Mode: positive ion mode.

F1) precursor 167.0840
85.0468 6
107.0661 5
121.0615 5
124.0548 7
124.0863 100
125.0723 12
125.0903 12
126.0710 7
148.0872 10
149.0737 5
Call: Neutral losses: C2H2O to 125.0723. Retention time: 9.6 min.

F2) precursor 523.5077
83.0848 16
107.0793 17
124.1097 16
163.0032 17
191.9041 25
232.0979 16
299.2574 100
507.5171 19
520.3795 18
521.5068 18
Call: Best ion formula, uncertain: C34H67O3+. Retention time: 9.8 min.

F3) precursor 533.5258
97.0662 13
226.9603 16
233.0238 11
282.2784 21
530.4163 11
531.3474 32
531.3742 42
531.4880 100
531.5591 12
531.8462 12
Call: Best ion formula, uncertain: C36H69O2+. A better scan would help confirm this. Some main peaks are unassigned, so the spectrum may be mixed. Retention time: 9.8 min.

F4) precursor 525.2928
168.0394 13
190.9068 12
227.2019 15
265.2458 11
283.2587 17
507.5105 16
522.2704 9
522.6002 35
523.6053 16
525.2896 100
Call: Small ions: 168.0394 C6H6N3O3+. Retention time: 9.8 min.

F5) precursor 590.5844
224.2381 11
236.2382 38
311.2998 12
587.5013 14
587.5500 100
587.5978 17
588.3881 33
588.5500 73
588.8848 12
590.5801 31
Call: Best ion formula, uncertain: C39H76NO2+. A better scan would help confirm this. Some main peaks are unassigned, so the spectrum may be mixed. Retention time: 10.3 min.

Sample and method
Source: Homo sapiens
Mass spectrometer: maXis
Study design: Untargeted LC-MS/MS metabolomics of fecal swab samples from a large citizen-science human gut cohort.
Clinical group: unhealthy (not otherwise specified)
Extract: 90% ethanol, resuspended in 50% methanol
Material: feces
Project: AmericanGut3K dataset
